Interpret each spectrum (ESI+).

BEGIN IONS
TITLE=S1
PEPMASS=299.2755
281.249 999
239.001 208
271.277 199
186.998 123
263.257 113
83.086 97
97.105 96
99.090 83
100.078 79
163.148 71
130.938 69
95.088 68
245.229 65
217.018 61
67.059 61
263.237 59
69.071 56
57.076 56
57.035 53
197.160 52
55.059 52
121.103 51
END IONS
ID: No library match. Formula: undetermined. By mass alone: 83.086 C6H11+, 69.071 C5H9+. RT 59 s.

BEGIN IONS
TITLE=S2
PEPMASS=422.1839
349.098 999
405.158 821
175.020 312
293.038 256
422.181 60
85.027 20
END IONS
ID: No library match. Formula candidates: C24H28ClF3N+ (81% of fragment height). Neutral losses: NH3 to 405.158. RT 60 s.

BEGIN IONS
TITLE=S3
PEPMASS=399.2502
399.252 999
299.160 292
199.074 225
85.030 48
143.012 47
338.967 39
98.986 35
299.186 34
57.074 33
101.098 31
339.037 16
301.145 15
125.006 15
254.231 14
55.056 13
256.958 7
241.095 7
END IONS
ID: Composition C18H40O7P+; not identified further. This scan alone may not settle the call. RT 71 s.

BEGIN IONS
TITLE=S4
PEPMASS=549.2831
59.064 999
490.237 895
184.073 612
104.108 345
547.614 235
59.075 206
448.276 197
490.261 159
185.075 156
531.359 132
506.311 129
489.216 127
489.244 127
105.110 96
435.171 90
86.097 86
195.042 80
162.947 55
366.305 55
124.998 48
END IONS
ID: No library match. Formula: undetermined. By mass alone: 104.108 C5H14NO+, 86.097 C5H12N+. Possible markers: 104.108 (choline). RT 119 s.

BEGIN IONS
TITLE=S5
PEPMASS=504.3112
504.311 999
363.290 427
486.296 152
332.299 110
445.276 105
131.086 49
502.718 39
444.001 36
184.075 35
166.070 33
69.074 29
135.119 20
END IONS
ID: Tentative composition C25H47NO7P+. Likely class: Glycerophospholipids. RT 96 s.
Annotated peaks: 504.311: C25H47NO7P+ (precursor); 363.290: C23H39O3+; 184.075: C12H10NO+; 131.086: C10H11+

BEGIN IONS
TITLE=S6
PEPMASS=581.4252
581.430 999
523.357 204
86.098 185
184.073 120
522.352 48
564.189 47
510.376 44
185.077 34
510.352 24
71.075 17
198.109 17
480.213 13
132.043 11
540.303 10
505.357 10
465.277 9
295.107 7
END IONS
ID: Tentative composition C29H62N2O7P+. This scan alone may not settle the call. RT 100 s.

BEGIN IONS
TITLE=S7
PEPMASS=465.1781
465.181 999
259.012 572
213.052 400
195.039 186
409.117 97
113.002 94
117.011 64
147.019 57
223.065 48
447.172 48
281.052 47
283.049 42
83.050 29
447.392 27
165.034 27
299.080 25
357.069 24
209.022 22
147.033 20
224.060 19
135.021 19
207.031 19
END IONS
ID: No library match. Formula: undetermined. Neutral losses: C4H8 to 409.117. By mass alone: 83.050 C5H7O+. RT 125 s.

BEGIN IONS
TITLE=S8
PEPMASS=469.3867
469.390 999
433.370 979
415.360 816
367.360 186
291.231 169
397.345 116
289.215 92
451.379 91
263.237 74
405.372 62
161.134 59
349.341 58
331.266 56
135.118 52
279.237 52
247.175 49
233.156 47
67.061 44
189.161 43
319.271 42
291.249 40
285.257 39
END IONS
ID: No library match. Formula candidates: C28H53O5+ (41% of fragment height). The first would be C28H52O5 as [M+H]+. Under C28H53O5+: main product ions: 451.379 C28H51O4+, 433.370 C28H49O3+, 415.360 C28H47O2+, 405.372 C27H49O2+, 263.237 C18H31O+, 135.118 C10H15+. RT 94 s.

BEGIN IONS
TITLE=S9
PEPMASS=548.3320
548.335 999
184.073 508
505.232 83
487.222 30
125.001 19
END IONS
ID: Tentative composition C27H51NO8P+. RT 82 s.
Annotated peaks: 548.335: C27H51NO8P+ (precursor); 184.073: C5H15NO4P+

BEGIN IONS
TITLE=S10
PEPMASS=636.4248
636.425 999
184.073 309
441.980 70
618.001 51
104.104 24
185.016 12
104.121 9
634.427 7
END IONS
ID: Tentative composition C32H63NO9P+. Likely class: Glycerophospholipids. RT 130 s.
Annotated peaks: 636.425: C32H63NO9P+ (precursor); 184.073: C5H15NO4P+

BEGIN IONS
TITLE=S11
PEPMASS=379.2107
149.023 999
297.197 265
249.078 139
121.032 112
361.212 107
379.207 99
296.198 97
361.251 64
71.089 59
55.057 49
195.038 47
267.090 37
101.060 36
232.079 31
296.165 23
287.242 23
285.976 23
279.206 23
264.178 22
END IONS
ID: Ion C21H31O6+, likely [M+H]+ of C21H30O6; structure open. This scan alone may not settle the call. RT 132 s.
Annotated peaks: 149.023: C8H5O3+

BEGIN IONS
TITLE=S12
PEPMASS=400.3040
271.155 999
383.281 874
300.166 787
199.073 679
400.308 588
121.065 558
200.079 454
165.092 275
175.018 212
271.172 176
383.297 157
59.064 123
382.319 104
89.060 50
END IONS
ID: [M+NH4]+ of C22H38O5; best candidate, uncertain: Triton X-45(n=4), CC(C)(C)CC(C)(C)c1ccc(OCCOCCOCCOCCO)cc1. RT 74 s.
Annotated peaks: 400.308: C22H42NO5+ (precursor); 383.281: C22H39O5+ (loss of NH3); 271.155: C14H23O5+; 165.092: C10H13O2+; 121.065: C8H9O+
Structure candidates for C22H38O5 [M+NH4]+, most likely first: Triton X-45(n=4), CC(C)(C)CC(C)(C)c1ccc(OCCOCCOCCOCCO)cc1, p=0.59; none of these, p=0.41

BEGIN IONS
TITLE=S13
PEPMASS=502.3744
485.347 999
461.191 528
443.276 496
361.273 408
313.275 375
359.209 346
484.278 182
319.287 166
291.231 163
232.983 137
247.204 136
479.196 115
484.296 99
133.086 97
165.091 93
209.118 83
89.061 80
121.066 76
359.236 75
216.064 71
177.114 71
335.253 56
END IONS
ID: [M+NH4]+ of C27H48O7; best candidate, uncertain: CCCCCCCCCc1ccc(OCCOCCOCCOCCOCCOCCO)cc1. RT 89 s.

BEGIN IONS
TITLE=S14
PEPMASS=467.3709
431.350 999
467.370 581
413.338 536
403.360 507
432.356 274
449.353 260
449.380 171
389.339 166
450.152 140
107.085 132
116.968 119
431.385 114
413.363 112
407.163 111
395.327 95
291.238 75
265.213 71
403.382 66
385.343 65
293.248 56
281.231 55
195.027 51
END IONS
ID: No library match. Formula: undetermined. Neutral losses: 2 H2O to 431.350. By mass alone: 107.085 C8H11+. RT 62 s.

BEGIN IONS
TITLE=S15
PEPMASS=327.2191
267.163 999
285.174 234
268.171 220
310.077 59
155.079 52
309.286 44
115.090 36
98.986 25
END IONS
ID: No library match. Formula candidates: C18H32ClN2O+ (57% of fragment height). RT 89 s.

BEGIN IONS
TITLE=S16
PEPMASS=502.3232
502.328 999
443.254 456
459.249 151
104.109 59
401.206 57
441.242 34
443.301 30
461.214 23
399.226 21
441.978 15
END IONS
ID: Probably LPC O-16:1, C24H50NO6P, as [M+Na]+. RT 115 s.
Annotated peaks: 502.328: C24H50NNaO6P+ (precursor); 443.254: C21H41NaO6P+ (loss of C3H9N); 401.206: C18H35NaO6P+; 399.226: C19H37NaO5P+

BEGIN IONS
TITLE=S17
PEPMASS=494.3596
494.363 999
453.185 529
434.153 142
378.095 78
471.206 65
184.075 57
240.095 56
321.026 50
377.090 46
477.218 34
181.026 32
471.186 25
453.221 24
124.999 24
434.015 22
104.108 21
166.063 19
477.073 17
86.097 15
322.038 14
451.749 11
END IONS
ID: Tentative composition C25H53NO6P+. RT 132 s.

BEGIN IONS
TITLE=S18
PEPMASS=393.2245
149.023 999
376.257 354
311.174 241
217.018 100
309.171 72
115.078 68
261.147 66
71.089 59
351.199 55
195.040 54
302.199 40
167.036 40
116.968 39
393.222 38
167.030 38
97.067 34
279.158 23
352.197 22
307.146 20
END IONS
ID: Tentative composition C22H33O6+. This scan alone may not settle the call. RT 132 s.
Annotated peaks: 309.171: C17H25O5+ (loss of C5H8O); 149.023: C8H5O3+

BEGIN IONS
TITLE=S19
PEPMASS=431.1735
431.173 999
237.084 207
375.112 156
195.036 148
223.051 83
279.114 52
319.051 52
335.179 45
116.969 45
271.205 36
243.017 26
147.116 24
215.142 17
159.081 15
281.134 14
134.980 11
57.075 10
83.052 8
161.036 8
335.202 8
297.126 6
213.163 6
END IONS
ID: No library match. Formula: undetermined. Neutral losses: C4H8 to 375.112. By mass alone: 147.116 C11H15+. RT 84 s.

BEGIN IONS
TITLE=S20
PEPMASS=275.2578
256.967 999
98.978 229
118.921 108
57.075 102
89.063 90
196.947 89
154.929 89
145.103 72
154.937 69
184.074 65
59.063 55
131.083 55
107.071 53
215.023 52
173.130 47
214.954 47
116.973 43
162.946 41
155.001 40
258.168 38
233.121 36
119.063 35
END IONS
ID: Tentative composition C16H35O3+. The call may need more than this one scan. Much of the strong signal is not assigned to this ion. RT 122 s.

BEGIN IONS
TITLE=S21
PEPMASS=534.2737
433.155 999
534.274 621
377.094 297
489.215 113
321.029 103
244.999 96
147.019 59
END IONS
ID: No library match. Formula candidates: C25H46NO7P2+ (84% of fragment height). Neutral losses: C2H7N to 489.215. RT 130 s.

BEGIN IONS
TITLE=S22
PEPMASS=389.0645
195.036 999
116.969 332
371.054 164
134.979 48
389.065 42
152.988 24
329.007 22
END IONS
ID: The ion at 195.036 would be the monomer if this is a proton-bound dimer. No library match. Formula: undetermined. Neutral losses: H2O to 371.054. RT 62 s.

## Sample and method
Sample origin: Homo sapiens
Study design: Plasma from obese breast cancer survivors in a clinical weight loss study (low carbohydrate or low fat diet) was profiled by LC-MS, alongside rat plasma and mammary fat pad tissue from a parallel weight loss model.
Method: QTOF positive mode
Material: plasma
Dataset: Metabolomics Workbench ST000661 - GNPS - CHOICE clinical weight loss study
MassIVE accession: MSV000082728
